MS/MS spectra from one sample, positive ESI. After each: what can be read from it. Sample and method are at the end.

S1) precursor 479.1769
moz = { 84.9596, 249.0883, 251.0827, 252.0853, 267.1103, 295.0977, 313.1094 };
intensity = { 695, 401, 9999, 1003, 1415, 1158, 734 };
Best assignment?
Tentative composition C20H32N4NaO4S2+. A better scan would help confirm this. (p = 0.72). Elutes at 2.8 min.

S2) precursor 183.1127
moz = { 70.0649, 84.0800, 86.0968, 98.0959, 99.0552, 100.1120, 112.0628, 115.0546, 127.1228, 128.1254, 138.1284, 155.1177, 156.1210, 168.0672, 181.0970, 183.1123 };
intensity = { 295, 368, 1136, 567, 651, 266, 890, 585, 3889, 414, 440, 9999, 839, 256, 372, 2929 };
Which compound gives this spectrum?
C9H15N2O2+; most likely C9H14N2O2 as [M+H]+. No structure assigned. (p = 0.78). Elutes at 3.2 min.
Chance of each structure for C9H14N2O2 [M+H]+: Cyclo(dehydroala-Leu), C=C1NC(=O)C(CC(C)C)NC1=O: 25%; Brevibactin B, CC=C1NC(=O)C(C(C)C)NC1=O: 4%; none of these: 71%

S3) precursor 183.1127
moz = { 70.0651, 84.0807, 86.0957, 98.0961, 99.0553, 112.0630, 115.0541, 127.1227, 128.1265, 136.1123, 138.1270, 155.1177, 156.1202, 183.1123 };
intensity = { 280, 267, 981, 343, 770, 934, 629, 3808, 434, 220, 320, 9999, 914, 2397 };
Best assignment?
C9H15N2O2+; most likely C9H14N2O2 as [M+H]+. No structure assigned. (p = 0.78). Elutes at 3.2 min.
Chance of each structure for C9H14N2O2 [M+H]+: Cyclo(dehydroala-Leu), C=C1NC(=O)C(CC(C)C)NC1=O: 25%; Brevibactin B, CC=C1NC(=O)C(C(C)C)NC1=O: 4%; none of these: 71%

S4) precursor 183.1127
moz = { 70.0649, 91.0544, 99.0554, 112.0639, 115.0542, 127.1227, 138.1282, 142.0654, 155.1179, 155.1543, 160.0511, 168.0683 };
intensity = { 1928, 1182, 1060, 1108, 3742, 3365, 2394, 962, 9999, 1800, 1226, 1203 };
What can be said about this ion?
Tentative composition C9H15N2O2+. (p = 0.61). Elutes at 3.5 min.
Chance of each structure for C9H14N2O2 [M+H]+: Cyclo(dehydroala-Leu), C=C1NC(=O)C(CC(C)C)NC1=O: 7%; CCC1NC(=O)C2CCCN2C1=O (in silico): 3%; none of these: 90%

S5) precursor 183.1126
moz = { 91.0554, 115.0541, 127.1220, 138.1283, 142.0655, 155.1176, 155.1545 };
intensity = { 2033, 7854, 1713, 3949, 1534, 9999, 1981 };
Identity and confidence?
Tentative composition C9H15N2O2+. Elutes at 3.5 min.

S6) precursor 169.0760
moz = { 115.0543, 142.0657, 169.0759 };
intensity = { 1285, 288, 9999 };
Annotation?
Tentatively Norharman, c1ccc2c(c1)[nH]c1cnccc12 (C11H8N2, [M+H]+). (p = 0.54). Elutes at 3.5 min.
Chance of each structure for C11H8N2 [M+H]+: Norharman, c1ccc2c(c1)[nH]c1cnccc12: 54%; 5-Carboline, c1ccc2c(c1)[nH]c1ccncc12: 4%; none of these: 42%

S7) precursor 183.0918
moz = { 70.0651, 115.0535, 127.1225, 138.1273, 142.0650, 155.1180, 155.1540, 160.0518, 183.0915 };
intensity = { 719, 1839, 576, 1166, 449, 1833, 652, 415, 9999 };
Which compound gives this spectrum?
The ion is C12H11N2+. A better scan would help confirm this. Elutes at 3.5 min.

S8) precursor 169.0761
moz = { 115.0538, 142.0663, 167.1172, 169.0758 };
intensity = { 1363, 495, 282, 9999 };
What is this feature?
Tentatively Norharman, c1ccc2c(c1)[nH]c1cnccc12 (C11H8N2, [M+H]+). (p = 0.55). Elutes at 3.6 min.
Chance of each structure for C11H8N2 [M+H]+: Norharman, c1ccc2c(c1)[nH]c1cnccc12: 55%; 5-Carboline, c1ccc2c(c1)[nH]c1ccncc12: 4%; none of these: 41%

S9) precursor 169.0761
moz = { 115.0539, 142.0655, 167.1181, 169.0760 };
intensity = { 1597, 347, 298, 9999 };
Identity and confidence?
Tentatively Norharman, c1ccc2c(c1)[nH]c1cnccc12 (C11H8N2, [M+H]+). Class: Indoles and derivatives. (p = 0.55). Elutes at 3.6 min.
Chance of each structure for C11H8N2 [M+H]+: Norharman, c1ccc2c(c1)[nH]c1cnccc12: 55%; 5-Carboline, c1ccc2c(c1)[nH]c1ccncc12: 4%; none of these: 41%

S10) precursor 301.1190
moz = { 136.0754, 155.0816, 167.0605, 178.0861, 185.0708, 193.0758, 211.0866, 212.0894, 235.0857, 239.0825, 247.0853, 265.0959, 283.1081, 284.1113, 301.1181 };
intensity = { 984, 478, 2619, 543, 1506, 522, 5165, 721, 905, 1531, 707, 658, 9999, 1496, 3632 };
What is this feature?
Tentatively 3,4,5-trihydroxy-1-(9H-pyrido[3,4-b]indol-1-yl)pentan-1-one, O=C(CC(O)C(O)CO)c1nccc2c1[nH]c1ccccc12 (C16H16N2O4, [M+H]+). (p = 0.53). Elutes at 3.8 min.
Chance of each structure for C16H16N2O4 [M+H]+: 3,4,5-trihydroxy-1-(9H-pyrido[3,4-b]indol-1-yl)pentan-1-one, O=C(CC(O)C(O)CO)c1nccc2c1[nH]c1ccccc12: 53%; 3,4,5-trihydroxy-2-(9H-pyrido[3,4-b]indol-1-yl)pentanal, O=CC(c1nccc2c1[nH]c1ccccc12)C(O)C(O)CO: 4%; none of these: 43%

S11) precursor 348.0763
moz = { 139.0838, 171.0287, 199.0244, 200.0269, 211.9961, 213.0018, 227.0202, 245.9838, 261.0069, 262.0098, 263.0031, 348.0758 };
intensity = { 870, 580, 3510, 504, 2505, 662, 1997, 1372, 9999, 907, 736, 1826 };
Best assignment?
Tentative composition C14H22NO3S3+. (p = 0.87). Elutes at 3.8 min.

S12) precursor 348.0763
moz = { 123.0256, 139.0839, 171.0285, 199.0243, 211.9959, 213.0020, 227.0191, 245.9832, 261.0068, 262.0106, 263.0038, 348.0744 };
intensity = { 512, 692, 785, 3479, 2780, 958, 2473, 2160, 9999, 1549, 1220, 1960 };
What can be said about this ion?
Tentative composition C14H22NO3S3+. (p = 0.87). Elutes at 3.9 min.

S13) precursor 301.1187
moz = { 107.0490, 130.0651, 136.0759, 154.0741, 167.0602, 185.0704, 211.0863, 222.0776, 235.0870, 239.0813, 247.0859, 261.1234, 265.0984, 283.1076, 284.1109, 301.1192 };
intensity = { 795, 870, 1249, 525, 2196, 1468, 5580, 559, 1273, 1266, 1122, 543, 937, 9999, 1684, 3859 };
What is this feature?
Tentatively 3,4,5-trihydroxy-1-(9H-pyrido[3,4-b]indol-1-yl)pentan-1-one, O=C(CC(O)C(O)CO)c1nccc2c1[nH]c1ccccc12 (C16H16N2O4, [M+H]+). (p = 0.53). Elutes at 4.1 min.
Chance of each structure for C16H16N2O4 [M+H]+: 3,4,5-trihydroxy-1-(9H-pyrido[3,4-b]indol-1-yl)pentan-1-one, O=C(CC(O)C(O)CO)c1nccc2c1[nH]c1ccccc12: 53%; 3,4,5-trihydroxy-2-(9H-pyrido[3,4-b]indol-1-yl)pentanal, O=CC(c1nccc2c1[nH]c1ccccc12)C(O)C(O)CO: 4%; none of these: 43%

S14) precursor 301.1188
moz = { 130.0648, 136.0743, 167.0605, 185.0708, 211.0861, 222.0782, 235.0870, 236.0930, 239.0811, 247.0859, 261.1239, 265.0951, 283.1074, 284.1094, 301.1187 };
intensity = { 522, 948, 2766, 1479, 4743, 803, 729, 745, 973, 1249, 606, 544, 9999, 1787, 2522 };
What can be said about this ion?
Tentatively 3,4,5-trihydroxy-1-(9H-pyrido[3,4-b]indol-1-yl)pentan-1-one, O=C(CC(O)C(O)CO)c1nccc2c1[nH]c1ccccc12 (C16H16N2O4, [M+H]+). (p = 0.54). Elutes at 4.1 min.
Chance of each structure for C16H16N2O4 [M+H]+: 3,4,5-trihydroxy-1-(9H-pyrido[3,4-b]indol-1-yl)pentan-1-one, O=C(CC(O)C(O)CO)c1nccc2c1[nH]c1ccccc12: 54%; 3,4,5-trihydroxy-2-(9H-pyrido[3,4-b]indol-1-yl)pentanal, O=CC(c1nccc2c1[nH]c1ccccc12)C(O)C(O)CO: 4%; none of these: 42%

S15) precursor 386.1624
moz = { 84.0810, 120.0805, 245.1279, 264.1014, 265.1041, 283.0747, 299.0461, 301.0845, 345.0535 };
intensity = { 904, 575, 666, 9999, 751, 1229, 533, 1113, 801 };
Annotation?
Tentative formulas, best first: C21H25ClN3O2+ (score 0.12, explains 73%). Fragments with one fitting formula: 120.0805 C8H10N+, 84.0810 C5H10N+. Elutes at 4.3 min.

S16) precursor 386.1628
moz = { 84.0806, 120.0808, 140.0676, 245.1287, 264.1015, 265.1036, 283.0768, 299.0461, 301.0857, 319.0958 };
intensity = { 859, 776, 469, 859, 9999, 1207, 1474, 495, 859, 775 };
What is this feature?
Fragments with one fitting formula: 120.0808 C8H10N+, 84.0806 C5H10N+. Elutes at 4.4 min.

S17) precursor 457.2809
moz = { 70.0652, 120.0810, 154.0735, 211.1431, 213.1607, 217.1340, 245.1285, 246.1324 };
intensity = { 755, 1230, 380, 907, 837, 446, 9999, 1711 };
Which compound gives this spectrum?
Tentative composition C25H37N4O4+. This ion alone may not settle the call. (p = 0.75). Elutes at 4.5 min.

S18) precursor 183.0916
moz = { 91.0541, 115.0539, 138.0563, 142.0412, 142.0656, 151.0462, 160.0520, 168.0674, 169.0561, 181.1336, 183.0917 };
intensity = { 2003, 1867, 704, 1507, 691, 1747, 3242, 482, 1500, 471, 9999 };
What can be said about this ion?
[M+H]+ of C12H10N2, probably Harman, Cc1nccc2c1[nH]c1ccccc12. Elutes at 4.5 min.

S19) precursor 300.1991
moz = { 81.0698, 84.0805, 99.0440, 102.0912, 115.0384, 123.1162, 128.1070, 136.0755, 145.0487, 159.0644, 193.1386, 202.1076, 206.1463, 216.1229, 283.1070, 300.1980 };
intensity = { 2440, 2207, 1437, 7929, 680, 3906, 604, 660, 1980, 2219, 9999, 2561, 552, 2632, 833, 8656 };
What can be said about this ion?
Fragments with one fitting formula: 128.1070 C7H14NO+, 123.1162 C9H15+, 102.0912 C5H12NO+, 99.0440 C5H7O2+, 84.0805 C5H10N+, 81.0698 C6H9+. Elutes at 4.5 min.

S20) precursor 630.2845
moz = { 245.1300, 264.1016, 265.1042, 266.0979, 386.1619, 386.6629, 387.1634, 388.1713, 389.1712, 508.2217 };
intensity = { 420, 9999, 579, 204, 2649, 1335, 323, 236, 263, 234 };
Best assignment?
Tentative formulas, best first: C32H44N3O8S+ (score 0.10, explains 76%). Elutes at 4.6 min.

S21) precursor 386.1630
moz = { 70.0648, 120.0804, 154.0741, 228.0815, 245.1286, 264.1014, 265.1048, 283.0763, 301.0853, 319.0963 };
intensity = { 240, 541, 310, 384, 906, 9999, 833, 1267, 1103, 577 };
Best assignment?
Tentative composition C22H20N5O2+. Possibly formed in the source. (p = 0.56). Elutes at 4.6 min.

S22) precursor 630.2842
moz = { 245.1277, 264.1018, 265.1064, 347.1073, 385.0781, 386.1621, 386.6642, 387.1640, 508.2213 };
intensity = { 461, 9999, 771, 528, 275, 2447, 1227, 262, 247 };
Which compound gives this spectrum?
Tentative formulas, best first: C32H44N3O8S+ (score 0.14, explains 89%). Elutes at 4.6 min.

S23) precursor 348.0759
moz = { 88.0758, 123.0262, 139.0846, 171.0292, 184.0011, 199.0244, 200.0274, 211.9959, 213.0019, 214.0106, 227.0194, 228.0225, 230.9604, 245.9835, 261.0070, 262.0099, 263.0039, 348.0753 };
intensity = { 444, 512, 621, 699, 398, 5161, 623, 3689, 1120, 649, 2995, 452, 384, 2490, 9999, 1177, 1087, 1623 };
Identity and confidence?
Tentative composition C14H22NO3S3+. (p = 0.87). Elutes at 4.7 min.

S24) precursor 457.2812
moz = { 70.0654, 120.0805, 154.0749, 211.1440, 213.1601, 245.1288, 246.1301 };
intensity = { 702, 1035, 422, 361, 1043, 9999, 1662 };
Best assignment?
Tentative composition C25H37N4O4+. This ion alone may not settle the call. (p = 0.81). Elutes at 4.7 min.

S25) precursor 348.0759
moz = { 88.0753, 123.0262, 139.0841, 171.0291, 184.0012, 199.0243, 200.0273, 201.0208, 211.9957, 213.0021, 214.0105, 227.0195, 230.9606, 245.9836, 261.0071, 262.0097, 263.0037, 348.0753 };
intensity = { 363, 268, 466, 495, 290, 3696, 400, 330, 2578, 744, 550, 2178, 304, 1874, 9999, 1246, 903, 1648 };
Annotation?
Tentative composition C14H22NO3S3+. (p = 0.87). Elutes at 4.7 min.

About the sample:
Species: Burkholderia
Instrument: impact
Strain: Burkholderia cenocepacia K56-2
Genotype: hmgA variant
Extract: ethyl acetate
Medium: LB
Title: Burkholderia trimethoprim LB
Keywords: Burkholderia, Trimethoprim
